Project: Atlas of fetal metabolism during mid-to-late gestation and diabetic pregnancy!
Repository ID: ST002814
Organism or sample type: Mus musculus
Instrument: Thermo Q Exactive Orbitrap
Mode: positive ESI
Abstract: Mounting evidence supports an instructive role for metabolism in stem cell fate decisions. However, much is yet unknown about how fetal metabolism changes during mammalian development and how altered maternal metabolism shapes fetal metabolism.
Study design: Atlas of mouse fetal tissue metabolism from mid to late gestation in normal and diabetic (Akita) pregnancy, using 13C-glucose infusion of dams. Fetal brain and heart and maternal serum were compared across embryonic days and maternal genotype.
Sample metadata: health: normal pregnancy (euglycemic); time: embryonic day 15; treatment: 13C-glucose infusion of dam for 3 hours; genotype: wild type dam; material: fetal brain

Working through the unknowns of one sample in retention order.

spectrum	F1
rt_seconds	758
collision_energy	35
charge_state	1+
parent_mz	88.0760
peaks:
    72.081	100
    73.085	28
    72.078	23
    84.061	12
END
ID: Composition C4H10NO+; not identified further. This scan alone may not settle the call.

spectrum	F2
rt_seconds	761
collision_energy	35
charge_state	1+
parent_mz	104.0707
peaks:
    86.060	100 [C4H8NO+ (H2O lost)]
    104.071	88 [precursor]
    57.034	20 [C3H5O+ (CH5NO lost)]
    58.066	15 [C3H8N+ (CH2O2 lost)]
    87.044	10 [C4H7O2+ (NH3 lost)]
    75.045	4 [C3H7O2+ (CH3N lost)]
END
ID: Tentatively 3-aminoisobutanoic acid, CC(CN)C(=O)O (C4H9NO2, [M+H]+). (p = 0.62).
Possible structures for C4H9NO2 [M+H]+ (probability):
- 3-aminoisobutanoic acid, CC(CN)C(=O)O, p=0.62
- something else, p=0.38

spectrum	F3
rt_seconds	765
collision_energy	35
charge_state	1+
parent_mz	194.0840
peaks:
    194.084	100 [precursor]
    72.081	50 [C4H10N+]
    123.011	32 [C3H7O3S+ (C4H9N lost)]
    147.080	18
    135.044	7
    141.021	4
    150.112	4 [C6H16NO3+ (CS lost)]
    71.073	4
    148.112	2
    124.983	1
    72.042	1
END
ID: Ion formula probably C7H16NO3S+. (p = 0.77)

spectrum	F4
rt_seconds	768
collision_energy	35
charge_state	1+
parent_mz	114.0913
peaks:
    70.066	100 [C4H8N+ (C2H4O lost)]
    88.076	12 [C4H10NO+ (C2H2 lost)]
    93.965	6
    85.082	6
END
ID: Likely formula C6H11NO ([M+H]+, ion C6H12NO+). (p = 0.72).
Possible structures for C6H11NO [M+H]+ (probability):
- 2,4,5-trimethyl-2,5-dihydro-1,3-oxazole, CC1=NC(C)OC1C, p=0.14
- something else, p=0.86

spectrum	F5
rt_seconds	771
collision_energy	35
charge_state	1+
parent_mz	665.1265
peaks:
    345.061	100
    170.043	88 [C5H9NNaO4+]
    344.059	86
    215.016	85
    152.032	75 [C5H7NNaO3+]
    216.019	66
    574.463	43
    125.852	35
    178.204	35
    215.923	34
    402.714	32
    206.150	32 [C11H21NNaO+]
    109.141	30
END
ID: Ion formula probably C22H30N2NaO20+. (p = 0.59)

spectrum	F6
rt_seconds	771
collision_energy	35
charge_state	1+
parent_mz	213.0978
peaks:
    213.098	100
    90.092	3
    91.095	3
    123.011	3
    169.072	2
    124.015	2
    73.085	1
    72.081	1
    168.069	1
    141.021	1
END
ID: Composition C7H18NO4S+; not identified further. Class: Organic sulfonic acids and derivatives. The selected precursor is its M+1 isotope peak. (p = 0.98)

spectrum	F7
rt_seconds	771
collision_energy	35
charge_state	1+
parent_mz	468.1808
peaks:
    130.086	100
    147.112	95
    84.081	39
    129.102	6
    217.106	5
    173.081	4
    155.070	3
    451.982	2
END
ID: Small ions: 84.081 C5H10N+. Possible markers: 84.081 (lysine or pipecolate immonium). Tentative formulas, best first: C17H30N3O12+ 0.43.

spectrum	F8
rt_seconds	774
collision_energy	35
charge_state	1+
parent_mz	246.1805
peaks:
    246.181	100 [precursor]
    100.076	80 [C5H10NO+]
    117.102	15 [C5H13N2O+]
    118.086	8 [C5H12NO2+]
    58.066	7 [C3H8N+]
    187.108	3 [C8H15N2O3+ (C3H9N lost)]
    228.170	3
    169.097	3
    84.081	2
    128.070	2
    98.097	2
    60.081	2
    170.081	2
END
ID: Likely formula C11H24N3O3 ([M]+, ion C11H24N3O3+). Class: Carboxylic acids and derivatives. (p = 0.71).
Possible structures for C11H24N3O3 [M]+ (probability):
- C[N+](C)(C)CC(=O)NCCCCC(N)C(=O)O, p=0.22
- C[N+](C)(C)CC(=O)NC(CCCCN)C(=O)O (in silico), p=0.12
- something else, p=0.66

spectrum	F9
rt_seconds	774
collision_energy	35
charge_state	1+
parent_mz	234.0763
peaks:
    144.993	100 [C3H6NaO3S+ (C4H11NO lost)]
    234.075	32 [precursor]
    112.073	15 [C4H11NNaO+]
    173.081	8
    217.107	8
    155.070	6
    163.004	3
    64.056	2
    101.070	2
END
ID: Tentatively C[N+](C)(CCO)CCCS(=O)(=O)[O-] (C7H17NO4S, [M+Na]+). Class: Organic sulfonic acids and derivatives. (p = 0.59).
Possible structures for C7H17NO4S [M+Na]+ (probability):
- C[N+](C)(CCO)CCCS(=O)(=O)[O-], p=0.59
- something else, p=0.41

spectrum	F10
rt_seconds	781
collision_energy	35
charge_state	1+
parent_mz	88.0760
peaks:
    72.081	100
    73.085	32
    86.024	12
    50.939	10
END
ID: Ion formula probably C4H10NO+.

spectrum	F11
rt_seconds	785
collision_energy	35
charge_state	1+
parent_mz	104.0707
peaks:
    86.060	100 [C4H8NO+ (H2O lost)]
    104.071	91 [precursor]
    58.066	25 [C3H8N+ (CH2O2 lost)]
    57.034	18 [C3H5O+ (CH5NO lost)]
    87.044	14 [C4H7O2+ (NH3 lost)]
    102.094	5
    102.086	5
END
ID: Tentatively 3-aminoisobutanoic acid, CC(CN)C(=O)O (C4H9NO2, [M+H]+). (p = 0.62).
Possible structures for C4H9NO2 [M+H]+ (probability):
- 3-aminoisobutanoic acid, CC(CN)C(=O)O, p=0.62
- something else, p=0.38

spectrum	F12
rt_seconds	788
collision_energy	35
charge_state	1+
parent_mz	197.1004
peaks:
    179.090	100 [C6H12N4NaO+ (H2O lost)]
    137.068	55 [C5H10N2NaO+ (CH4N2O lost)]
    138.052	49 [C5H9NNaO2+ (CH5N3 lost)]
    174.001	35
    180.074	34 [C6H11N3NaO2+ (NH3 lost)]
    174.985	32
    150.977	22
    162.064	22
    197.101	15 [precursor]
    132.966	12
    168.987	9
    173.961	7
    118.003	6
    140.010	6
    90.087	6
END
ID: Likely Arginine, NC(N)=NCCCC(N)C(=O)O (C6H14N4O2, [M+Na]+). Class: Carboxylic acids and derivatives. (p = 0.90).
Possible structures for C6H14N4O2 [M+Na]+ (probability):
- Arginine, NC(N)=NCCCC(N)C(=O)O, p=0.90
- something else, p=0.10

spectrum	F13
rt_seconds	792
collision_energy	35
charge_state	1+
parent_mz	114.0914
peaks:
    70.066	100 [C4H8N+ (C2H4O lost)]
    88.076	8 [C4H10NO+ (C2H2 lost)]
    84.703	5
    73.107	5
    63.169	5
END
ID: Composition C6H12NO+; not identified further. (p = 0.92).
Possible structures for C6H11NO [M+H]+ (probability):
- 2,4,5-trimethyl-2,5-dihydro-1,3-oxazole, CC1=NC(C)OC1C, p=0.14
- something else, p=0.86

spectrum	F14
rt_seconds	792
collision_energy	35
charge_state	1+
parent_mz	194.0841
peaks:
    194.084	100 [precursor]
    72.081	49 [C4H10N+]
    123.011	29 [C3H7O3S+ (C4H9N lost)]
    147.080	11
    135.044	6
    141.021	5
    71.073	2
    148.112	2
    58.066	1
    101.929	1
    110.079	1
END
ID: Ion formula probably C7H16NO3S+. (p = 0.77)

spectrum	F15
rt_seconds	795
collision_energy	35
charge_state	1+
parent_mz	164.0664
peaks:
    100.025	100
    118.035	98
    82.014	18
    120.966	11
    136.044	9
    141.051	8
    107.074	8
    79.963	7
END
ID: Reads as magnesium adduct ion (MgC6H10N3O+). (p = 0.56)

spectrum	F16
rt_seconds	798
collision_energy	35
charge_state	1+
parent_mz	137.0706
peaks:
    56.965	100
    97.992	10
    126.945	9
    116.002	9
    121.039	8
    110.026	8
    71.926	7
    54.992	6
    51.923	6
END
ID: Ion formula probably C7H9N2O+. This scan alone may not settle the call. Much of the strong signal is not assigned to this ion.

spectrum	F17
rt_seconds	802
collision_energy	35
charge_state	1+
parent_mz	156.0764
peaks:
    110.071	100 [C5H8N3+ histidine immonium]
    156.076	28 [precursor]
    95.061	8 [C5H7N2+ (CH3NO2 lost)]
    147.132	3
    139.076	2
    97.065	2
    99.959	2
    83.061	2
END
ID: Likely histidine, NC(Cc1c[nH]cn1)C(=O)O (C6H9N3O2, [M+H]+). Class: Carboxylic acids and derivatives. (p = 0.90).
Possible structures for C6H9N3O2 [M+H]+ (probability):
- histidine, NC(Cc1c[nH]cn1)C(=O)O, p=0.90
- something else, p=0.10

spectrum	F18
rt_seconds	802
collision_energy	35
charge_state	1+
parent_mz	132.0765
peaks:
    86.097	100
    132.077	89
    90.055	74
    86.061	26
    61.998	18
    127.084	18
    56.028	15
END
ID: Small ions: 90.055 C3H8NO2+, 86.061 C4H8NO+. The spectrum may be mixed.

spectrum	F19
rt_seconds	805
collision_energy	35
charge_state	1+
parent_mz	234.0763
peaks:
    144.993	100 [C3H6NaO3S+ (C4H11NO lost)]
    234.076	39 [precursor]
    112.073	16 [C4H11NNaO+]
    217.107	11
    173.081	10
    111.044	6 [C6H7O2+]
    155.070	4
    98.886	2
END
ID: Tentatively C[N+](C)(CCO)CCCS(=O)(=O)[O-] (C7H17NO4S, [M+Na]+). Class: Organic sulfonic acids and derivatives. (p = 0.59).
Possible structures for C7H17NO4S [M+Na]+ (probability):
- C[N+](C)(CCO)CCCS(=O)(=O)[O-], p=0.59
- something else, p=0.41
